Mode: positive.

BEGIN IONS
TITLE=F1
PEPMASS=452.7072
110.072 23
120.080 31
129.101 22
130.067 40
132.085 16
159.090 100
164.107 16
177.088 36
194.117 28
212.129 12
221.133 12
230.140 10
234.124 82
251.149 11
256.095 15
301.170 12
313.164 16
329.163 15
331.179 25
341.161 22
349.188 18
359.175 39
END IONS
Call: By mass alone: 164.107 C10H14NO+, 110.072 C5H8N3+. Commonly read as 110.072 (histidine immonium), though other structures fit. It comes off at 204 s.

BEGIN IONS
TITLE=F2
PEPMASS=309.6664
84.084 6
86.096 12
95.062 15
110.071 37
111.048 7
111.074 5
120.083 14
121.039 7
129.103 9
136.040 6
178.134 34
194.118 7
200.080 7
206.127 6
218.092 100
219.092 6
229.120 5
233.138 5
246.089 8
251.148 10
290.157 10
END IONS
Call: By mass alone: 86.096 C5H12N+. It comes off at 196 s.

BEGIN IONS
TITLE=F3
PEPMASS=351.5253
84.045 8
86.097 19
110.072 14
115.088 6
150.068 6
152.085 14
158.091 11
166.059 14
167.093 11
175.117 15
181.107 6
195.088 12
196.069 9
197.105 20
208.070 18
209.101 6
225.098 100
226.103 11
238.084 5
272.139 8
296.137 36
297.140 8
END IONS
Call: By mass alone: 86.097 C5H12N+, 84.045 C4H6NO+. It comes off at 179 s.

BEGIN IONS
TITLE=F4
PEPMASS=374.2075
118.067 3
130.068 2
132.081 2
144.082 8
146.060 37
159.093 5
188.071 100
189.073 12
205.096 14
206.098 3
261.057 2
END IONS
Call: C20H28N3O4+; most likely C20H27N3O4 as [M+H]+. No structure assigned. It comes off at 67 s.
Peaks:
  144.082 = C10H10N+
  146.060 = C9H8NO+
  188.071 = C11H10NO2+

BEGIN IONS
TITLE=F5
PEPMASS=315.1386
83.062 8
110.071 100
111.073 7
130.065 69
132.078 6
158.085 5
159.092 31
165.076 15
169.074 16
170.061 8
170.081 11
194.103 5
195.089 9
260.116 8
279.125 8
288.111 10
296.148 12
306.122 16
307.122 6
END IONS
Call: By mass alone: 170.081 C8H12NO3+, 159.092 C10H11N2+, 130.065 C9H8N+, 110.071 C5H8N3+. Commonly read as 159.092 (tryptophan immonium), 130.065 (indole methylene), 110.071 (histidine immonium), though other structures fit. It comes off at 70 s.

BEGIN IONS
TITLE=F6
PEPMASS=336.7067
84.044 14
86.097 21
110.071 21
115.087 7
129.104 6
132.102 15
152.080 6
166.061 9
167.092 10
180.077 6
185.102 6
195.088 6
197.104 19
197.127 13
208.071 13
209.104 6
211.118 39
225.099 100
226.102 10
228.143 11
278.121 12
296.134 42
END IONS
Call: By mass alone: 132.102 C6H14NO2+, 115.087 C5H11N2O+, 110.071 C5H8N3+, 86.097 C5H12N+. Commonly read as 110.071 (histidine immonium), 86.097 (leucine or isoleucine immonium), though other structures fit. It comes off at 207 s.

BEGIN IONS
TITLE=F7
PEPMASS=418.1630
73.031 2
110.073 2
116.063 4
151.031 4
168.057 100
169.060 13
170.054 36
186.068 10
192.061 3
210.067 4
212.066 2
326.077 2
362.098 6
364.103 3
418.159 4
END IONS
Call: [M+H]+ of C19H28ClNO7; probably CC(NC(C)(C)C)C(OC1OC(C(=O)O)C(O)C(O)C1O)c1cccc(Cl)c1 or a near isomer. Class: Organooxygen compounds. It comes off at 225 s.
Candidates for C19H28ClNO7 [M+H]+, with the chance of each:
  CC(NC(C)(C)C)C(OC1OC(C(=O)O)C(O)C(O)C1O)c1cccc(Cl)c1 74%
  CC(C(O)c1cccc(Cl)c1)N(C1OC(C(=O)O)C(O)C(O)C1O)C(C)(C)C 5%
  none of these 21%
Peaks:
  151.031 = C9H8Cl+
  168.057 = C9H11ClN+
  186.068 = C9H13ClNO+
  418.159 = C19H29ClNO7+ precursor

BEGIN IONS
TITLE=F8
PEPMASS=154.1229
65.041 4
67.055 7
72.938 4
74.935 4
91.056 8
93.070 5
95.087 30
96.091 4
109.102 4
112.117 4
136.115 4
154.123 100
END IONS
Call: Ion formula probably C9H16NO+. The call may need more than this one scan. It comes off at 236 s.

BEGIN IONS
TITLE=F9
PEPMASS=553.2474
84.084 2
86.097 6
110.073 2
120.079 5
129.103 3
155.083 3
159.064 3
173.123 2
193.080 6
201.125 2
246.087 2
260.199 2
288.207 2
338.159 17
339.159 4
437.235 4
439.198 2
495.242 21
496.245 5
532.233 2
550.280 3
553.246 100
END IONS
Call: By mass alone: 129.103 C6H13N2O+, 86.097 C5H12N+. Commonly read as 86.097 (leucine or isoleucine immonium), though other structures fit. It comes off at 230 s.

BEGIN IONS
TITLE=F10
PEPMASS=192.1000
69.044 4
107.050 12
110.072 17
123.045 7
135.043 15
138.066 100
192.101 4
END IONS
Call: By mass alone: 138.066 C6H8N3O+. It comes off at 165 s.

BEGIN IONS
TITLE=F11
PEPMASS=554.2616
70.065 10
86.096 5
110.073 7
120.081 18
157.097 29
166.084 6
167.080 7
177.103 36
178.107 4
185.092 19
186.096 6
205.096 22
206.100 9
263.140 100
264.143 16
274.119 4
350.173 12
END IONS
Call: [M+H]+ of C28H35N5O7; probably NCC(=O)NC(Cc1ccccc1)C(=O)NC(CO)C(=O)N1CCCC1C(=O)NC(Cc1ccccc1)C(=O)O or a near isomer. Class: Polypeptides. It comes off at 248 s.
Candidates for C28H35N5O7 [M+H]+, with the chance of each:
  NCC(=O)NC(Cc1ccccc1)C(=O)NC(CO)C(=O)N1CCCC1C(=O)NC(Cc1ccccc1)C(=O)O 74%
  none of these 26%
Peaks:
  70.065 = C4H8N+
  120.081 = C8H10N+
  157.097 = C7H13N2O2+
  177.103 = C10H13N2O+
  185.092 = C8H13N2O3+
  205.096 = C9H11N5O+•
  263.140 = C14H19N2O3+

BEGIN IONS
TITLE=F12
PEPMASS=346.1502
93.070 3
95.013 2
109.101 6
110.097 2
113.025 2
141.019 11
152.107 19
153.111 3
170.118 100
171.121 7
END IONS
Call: Ion formula probably C15H24NO8+. It comes off at 57 s.
Peaks:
  109.101 = C8H13+
  141.019 = C6H5O4+
  152.107 = C9H14NO+
  170.118 = C9H16NO2+

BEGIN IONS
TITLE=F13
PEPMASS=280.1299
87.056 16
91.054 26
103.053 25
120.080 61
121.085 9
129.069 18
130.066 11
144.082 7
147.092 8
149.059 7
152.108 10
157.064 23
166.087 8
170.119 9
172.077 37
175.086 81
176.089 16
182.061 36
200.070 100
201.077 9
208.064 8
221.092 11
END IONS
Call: [M+H]+ of C13H17N3O4; probably asparaginyl-phenylalanine, NC(=O)CC(N)C(=O)NC(Cc1ccccc1)C(=O)O or a near isomer. It comes off at 58 s.
Candidates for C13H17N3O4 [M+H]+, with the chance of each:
  asparaginyl-phenylalanine, NC(=O)CC(N)C(=O)NC(Cc1ccccc1)C(=O)O 79%
  none of these 21%
Peaks:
  87.056 = C3H7N2O+
  91.054 = C7H7+
  120.080 = C8H10N+
  129.069 = C10H9+
  130.066 = C9H8N+
  144.082 = C10H10N+
  147.092 = C9H11N2+
  149.059 = C9H9O2+
  152.108 = C9H14NO+
  157.064 = C11H9O+
  166.087 = C9H12NO2+
  172.077 = C11H10NO+
  200.070 = C12H10NO2+ loss of CH8N2O2
  221.092 = C11H13N2O3+ loss of C2H5NO

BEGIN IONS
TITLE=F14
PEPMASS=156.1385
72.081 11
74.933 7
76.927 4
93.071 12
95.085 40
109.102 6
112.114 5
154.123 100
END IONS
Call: C9H18NO+; most likely C9H17NO as [M+H]+. No structure assigned. It comes off at 252 s.

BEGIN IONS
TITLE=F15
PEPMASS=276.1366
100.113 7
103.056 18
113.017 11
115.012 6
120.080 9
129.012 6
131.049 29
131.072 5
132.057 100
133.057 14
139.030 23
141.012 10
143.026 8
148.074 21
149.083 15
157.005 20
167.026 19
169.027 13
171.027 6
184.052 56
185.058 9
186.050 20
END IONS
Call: Reads as calcium adduct ion (CaC10H24N2O4+). It comes off at 71 s.

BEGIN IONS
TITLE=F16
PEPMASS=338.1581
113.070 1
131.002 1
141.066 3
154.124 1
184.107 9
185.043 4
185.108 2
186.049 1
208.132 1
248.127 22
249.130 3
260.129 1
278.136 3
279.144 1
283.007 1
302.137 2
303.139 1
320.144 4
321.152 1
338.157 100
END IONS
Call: Precursor loses C2H4O2 to 278.136. By mass alone: 141.066 C6H9N2O2+. Ranked ion formulas (unconfirmed): C13H20N7O4+ (score 0.19, explains 67%). It comes off at 225 s.

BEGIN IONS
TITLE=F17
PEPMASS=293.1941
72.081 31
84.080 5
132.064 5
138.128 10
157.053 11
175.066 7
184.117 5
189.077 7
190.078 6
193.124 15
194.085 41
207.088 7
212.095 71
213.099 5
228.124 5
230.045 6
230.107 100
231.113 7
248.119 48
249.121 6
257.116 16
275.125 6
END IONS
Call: By mass alone: 138.128 C9H16N+, 72.081 C4H10N+. It comes off at 251 s.

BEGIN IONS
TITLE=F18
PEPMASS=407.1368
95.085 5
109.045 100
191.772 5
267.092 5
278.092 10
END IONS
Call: [M+H]+ of C18H19FN4O6, probably Cn1c(C(C)(C)NC(=O)C(=O)O)nc(C(=O)NCc2ccc(F)cc2)c(O)c1=O. It comes off at 279 s.
Candidates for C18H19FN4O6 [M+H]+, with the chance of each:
  Cn1c(C(C)(C)NC(=O)C(=O)O)nc(C(=O)NCc2ccc(F)cc2)c(O)c1=O 76%
  none of these 24%
Peaks:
  95.085 = C7H11+
  109.045 = C7H6F+ fluorobenzyl
  267.092 = C16H12FN2O+
  278.092 = C16H12N3O2+

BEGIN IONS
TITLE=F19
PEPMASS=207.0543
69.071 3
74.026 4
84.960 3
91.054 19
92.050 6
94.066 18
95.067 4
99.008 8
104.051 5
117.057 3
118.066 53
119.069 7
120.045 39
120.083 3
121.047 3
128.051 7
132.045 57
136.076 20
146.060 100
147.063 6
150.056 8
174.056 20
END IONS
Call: By mass alone: 99.008 C4H3O3+, 94.066 C6H8N+, 92.050 C6H6N+, 91.054 C7H7+. Commonly read as 91.054 (benzyl or tropylium), though other structures fit. It comes off at 30 s.

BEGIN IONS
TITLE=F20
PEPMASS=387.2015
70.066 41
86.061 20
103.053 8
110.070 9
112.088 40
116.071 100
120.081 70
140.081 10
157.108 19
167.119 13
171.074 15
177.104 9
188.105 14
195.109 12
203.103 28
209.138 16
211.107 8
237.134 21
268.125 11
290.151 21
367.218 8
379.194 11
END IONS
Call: By mass alone: 167.119 C9H15N2O+, 157.108 C6H13N4O+, 140.081 C6H10N3O+, 120.081 C8H10N+, 116.071 C5H10NO2+, 70.066 C4H8N+. Commonly read as 120.081 (phenylalanine immonium), 70.066 (proline immonium), though other structures fit. It comes off at 189 s.

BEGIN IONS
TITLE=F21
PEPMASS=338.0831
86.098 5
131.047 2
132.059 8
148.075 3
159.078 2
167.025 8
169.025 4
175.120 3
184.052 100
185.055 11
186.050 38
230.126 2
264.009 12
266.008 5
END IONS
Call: Ion formula probably C13H21ClNO5S+. It comes off at 183 s.
Peaks:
  167.025 = C9H8ClO+
  184.052 = C9H11ClNO+
  186.050 = C12H10S+•
  264.009 = C9H11ClNO4S+ loss of C4H10O

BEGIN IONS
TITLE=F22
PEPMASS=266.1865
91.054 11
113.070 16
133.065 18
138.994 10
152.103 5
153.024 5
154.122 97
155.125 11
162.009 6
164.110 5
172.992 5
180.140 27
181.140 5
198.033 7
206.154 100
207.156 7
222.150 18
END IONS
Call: By mass alone: 113.070 C5H9N2O+, 91.054 C7H7+. Ranked ion formulas (unconfirmed): C14H24N3O2+ (score 0.30, explains 47%). It comes off at 267 s.

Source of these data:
Organism or sample type: Homo sapiens
Acquired on: maXis
Mdd onset: After HIV
Material: blood plasma
Clinical group: HIV+, Current MDD
Title: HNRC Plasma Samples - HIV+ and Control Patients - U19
Tags: U19, HIV, Depression, Human, Plasma, HNRC
